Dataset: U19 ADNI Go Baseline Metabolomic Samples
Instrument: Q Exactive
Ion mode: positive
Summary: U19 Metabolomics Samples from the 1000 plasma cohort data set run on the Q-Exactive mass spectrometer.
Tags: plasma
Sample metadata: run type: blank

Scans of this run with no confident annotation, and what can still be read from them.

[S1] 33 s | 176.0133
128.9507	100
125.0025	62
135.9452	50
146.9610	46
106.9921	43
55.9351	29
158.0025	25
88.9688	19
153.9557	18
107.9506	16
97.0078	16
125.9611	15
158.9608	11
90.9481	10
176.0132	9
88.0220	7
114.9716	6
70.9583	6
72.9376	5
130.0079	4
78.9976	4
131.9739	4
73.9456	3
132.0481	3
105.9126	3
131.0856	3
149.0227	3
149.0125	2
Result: Reads as inorganic or metal-containing ion. A better scan would help confirm this.

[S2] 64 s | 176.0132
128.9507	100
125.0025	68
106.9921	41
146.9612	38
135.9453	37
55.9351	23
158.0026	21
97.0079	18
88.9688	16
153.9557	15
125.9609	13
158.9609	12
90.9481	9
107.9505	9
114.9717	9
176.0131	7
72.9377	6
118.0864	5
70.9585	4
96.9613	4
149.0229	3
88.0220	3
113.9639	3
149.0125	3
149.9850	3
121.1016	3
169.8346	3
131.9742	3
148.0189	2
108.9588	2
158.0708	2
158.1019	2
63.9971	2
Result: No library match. Formula: undetermined. Neutral losses: H2O to 158.0026.

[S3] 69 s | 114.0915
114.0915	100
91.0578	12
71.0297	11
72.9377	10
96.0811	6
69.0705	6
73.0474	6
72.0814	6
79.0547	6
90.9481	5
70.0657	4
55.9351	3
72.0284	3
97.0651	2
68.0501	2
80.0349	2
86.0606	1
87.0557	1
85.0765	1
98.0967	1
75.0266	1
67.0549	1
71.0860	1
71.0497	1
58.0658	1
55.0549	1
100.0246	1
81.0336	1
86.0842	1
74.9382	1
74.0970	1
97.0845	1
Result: Likely formula C6H11NO ([M+H]+, ion C6H12NO+).

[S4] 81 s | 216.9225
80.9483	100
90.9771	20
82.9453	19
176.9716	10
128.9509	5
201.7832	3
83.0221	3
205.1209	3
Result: Reads as salt cluster ion (C2O2ClF3Na3+).

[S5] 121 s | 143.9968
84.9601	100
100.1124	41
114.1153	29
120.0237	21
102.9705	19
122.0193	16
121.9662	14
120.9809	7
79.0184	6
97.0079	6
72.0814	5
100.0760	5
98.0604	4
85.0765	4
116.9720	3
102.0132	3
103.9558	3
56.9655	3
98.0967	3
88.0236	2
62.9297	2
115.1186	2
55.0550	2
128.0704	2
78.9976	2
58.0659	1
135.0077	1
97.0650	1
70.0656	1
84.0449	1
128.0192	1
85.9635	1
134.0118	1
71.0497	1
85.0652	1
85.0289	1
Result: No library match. Formula: undetermined. By mass alone: 79.0184 C5H3O+.

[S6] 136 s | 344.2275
89.0601	100	C4H9O2+
133.0858	59	C6H13O3+
327.2006	25
80.9483	17
177.1119	11	C8H17O4+
90.0634	11
90.9771	9
105.0338	8	C7H5O+
328.2044	6
156.8426	6
134.0894	6
82.9453	5
307.9070	5
209.7555	5
155.0784	5
78.8715	5
102.0055	5
59.0271	5
85.1171	5
69.0345	4	C4H5O+
66.9005	4
Result: [M+NH4]+ of C14H30O8; best candidate, uncertain: heptaethylene glycol, OCCOCCOCCOCCOCCOCCOCCO. This ion alone may not settle the call.

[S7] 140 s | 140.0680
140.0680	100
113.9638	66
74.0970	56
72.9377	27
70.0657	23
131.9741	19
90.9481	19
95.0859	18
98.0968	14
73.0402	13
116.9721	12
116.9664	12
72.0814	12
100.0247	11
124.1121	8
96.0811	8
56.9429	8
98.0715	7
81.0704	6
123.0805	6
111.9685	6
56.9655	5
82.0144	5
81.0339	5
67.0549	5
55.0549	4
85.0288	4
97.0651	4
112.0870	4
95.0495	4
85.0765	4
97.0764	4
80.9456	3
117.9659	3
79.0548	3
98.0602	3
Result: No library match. Formula: undetermined. By mass alone: 98.0715 C4H8N3+, 73.0402 C2H5N2O+, 72.0814 C4H10N+, 70.0657 C4H8N+. Commonly read as 70.0657 (proline immonium), though other structures fit.

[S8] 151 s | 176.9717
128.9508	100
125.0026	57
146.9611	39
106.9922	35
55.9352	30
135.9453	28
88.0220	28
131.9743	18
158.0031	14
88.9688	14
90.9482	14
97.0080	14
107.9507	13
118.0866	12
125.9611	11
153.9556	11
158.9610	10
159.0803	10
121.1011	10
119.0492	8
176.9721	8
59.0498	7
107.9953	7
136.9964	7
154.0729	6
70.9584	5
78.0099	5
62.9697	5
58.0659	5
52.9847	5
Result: Reads as inorganic or metal-containing ion.

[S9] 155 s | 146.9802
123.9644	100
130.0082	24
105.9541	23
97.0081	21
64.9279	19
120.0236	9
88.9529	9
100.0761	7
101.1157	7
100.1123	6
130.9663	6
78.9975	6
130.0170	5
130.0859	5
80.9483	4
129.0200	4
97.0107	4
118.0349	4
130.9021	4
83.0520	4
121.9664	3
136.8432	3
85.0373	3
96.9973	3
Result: Reads as inorganic or metal-containing ion.

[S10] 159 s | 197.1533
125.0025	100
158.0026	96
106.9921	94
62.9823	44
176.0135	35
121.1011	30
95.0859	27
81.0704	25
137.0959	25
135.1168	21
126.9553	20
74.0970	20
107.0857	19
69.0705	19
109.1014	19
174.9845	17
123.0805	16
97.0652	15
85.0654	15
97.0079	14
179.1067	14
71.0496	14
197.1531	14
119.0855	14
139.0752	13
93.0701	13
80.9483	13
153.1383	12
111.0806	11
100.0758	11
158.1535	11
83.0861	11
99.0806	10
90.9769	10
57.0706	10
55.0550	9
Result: Ion formula C12H21O2+; adduct and structure open. Much of the strong signal is not assigned to this ion.

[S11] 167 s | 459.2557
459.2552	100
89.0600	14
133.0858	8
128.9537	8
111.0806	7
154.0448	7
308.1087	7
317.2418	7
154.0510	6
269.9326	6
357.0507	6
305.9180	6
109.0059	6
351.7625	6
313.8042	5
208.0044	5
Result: Ion formula C21H40NaO9+; adduct and structure open. This ion alone may not settle the call.

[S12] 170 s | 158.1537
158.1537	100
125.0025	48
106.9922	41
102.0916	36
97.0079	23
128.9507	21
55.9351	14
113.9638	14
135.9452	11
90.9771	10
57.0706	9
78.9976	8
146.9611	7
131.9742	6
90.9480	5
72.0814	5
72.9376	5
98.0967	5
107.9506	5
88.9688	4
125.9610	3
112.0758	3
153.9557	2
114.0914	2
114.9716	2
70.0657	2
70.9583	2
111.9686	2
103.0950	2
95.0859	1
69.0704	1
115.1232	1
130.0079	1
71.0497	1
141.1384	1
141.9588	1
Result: Ion formula C9H20NO+; adduct and structure open. Much of the strong signal is not assigned to this ion.

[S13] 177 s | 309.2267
59.0499	100	C3H7O+
101.0600	20	C5H9O2+
109.0651	17	C7H9O+
117.0913	15	C6H13O2+
123.0805	11	C8H11O+
81.0705	7	C6H9+
109.1016	7	C8H13+
291.1956	6
99.0443	6	C5H7O2+
60.0533	6
57.0342	6	C3H5O+
80.9484	5
107.0860	5	C8H11+
119.0858	5	C9H11+
124.0320	5
151.0967	5	C6H15O4+
121.1016	4	C9H13+
179.1070	4
260.2693	4
Result: [M+H]+ of C15H32O6; a weak lead is PPG (5), CC(O)COC(C)COC(C)COC(C)COC(C)CO or something close to it. Class: Organooxygen compounds.
Possible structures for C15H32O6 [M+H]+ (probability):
- PPG (5), CC(O)COC(C)COC(C)COC(C)COC(C)CO 46%
- CC(O)COCC(C)OC(C)COCC(C)OC(C)CO 4%
- CC(O)CC(C)(C)OOC(C)(C)OOC(C)(C)CC(C)O 4%
- 1,2,3-Tris((1-ethoxy)ethoxy)propane, CCOC(C)OCC(COC(C)OCC)OC(C)OCC 4%
- 2-[2,3-bis(1-hydroxypropan-2-yloxy)hexoxy]propan-1-ol, CCCC(OC(C)CO)C(COC(C)CO)OC(C)CO 4%
- none of these 38%

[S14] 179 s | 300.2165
219.1375	100	C14H19O2+
220.1406	23
279.0833	16
74.0970	16	C4H12N+
123.0804	15	C8H11O+
177.0907	11
97.0649	10	C6H9O+
149.0963	10	C10H13O+
93.0704	10	C7H9+
89.0603	9
121.1010	8	C9H13+
95.0858	8	C7H11+
96.9219	7
100.8613	7
221.1531	7	C14H21O2+
111.0445	7	C6H7O2+
119.0857	7	C9H11+
259.3136	7
260.1706	7
182.9898	7
231.1017	6
69.0704	6	C5H9+
231.2638	6
77.8707	6
133.0854	6
125.0601	6	C7H9O2+
Result: Ion formula probably C16H30NO4+.

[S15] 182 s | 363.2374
291.1949	100	C18H27O3+
109.0650	41	C7H9O+
123.0805	33	C8H11O+
90.9771	21
273.1848	20	C18H25O2+
292.1983	20
149.0959	14	C10H13O+
81.0704	12	C6H9+
95.0859	11	C7H11+
95.0495	11	C6H7O+
237.1484	11
121.1012	10	C9H13+
107.0858	9	C8H11+
71.0498	8	C4H7O+
221.1535	8
67.0549	8	C5H7+
125.0958	8	C8H13O+
219.1373	8
159.1166	7	C12H15+
99.0807	7	C6H11O+
97.1015	7	C7H13+
127.0754	7	C7H11O2+
223.1330	6
327.2167	6	C18H31O5+
158.9640	6
163.1114	6	C11H15O+
109.1014	6	C8H13+
274.1882	6
57.0342	6	C3H5O+
69.0705	6	C5H9+
145.1010	5	C11H13+
113.0600	5	C6H9O2+
139.1116	5	C9H15O+
309.2059	5	C18H29O4+
131.0855	5	C10H11+
93.0703	5	C7H9+
Result: Likely formula C18H34O7 ([M+H]+, ion C18H35O7+).

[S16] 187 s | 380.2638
69.0341	100	C4H5O+
291.1953	41	C18H27O3+
173.0809	29	C8H13O4+
87.0445	29	C4H7O2+
155.0700	27	C8H11O3+
123.0805	17	C8H11O+
97.0652	12	C6H9O+
89.0602	12	C4H9O2+
149.0959	10	C10H13O+
231.1220	10
111.0806	9	C7H11O+
83.0861	9	C6H11+
217.1069	9
293.0063	8
360.3555	8
70.0375	8
144.8129	7
174.0842	7
175.0967	7	C8H15O4+
119.0858	7	C9H11+
166.1328	7
109.1015	7	C8H13+
75.9755	6
128.0614	6
101.0599	6	C5H9O2+
246.8597	6
168.1662	6
66.0999	6
77.0389	5	C6H5+
Result: Ion formula probably C18H38NO7+.
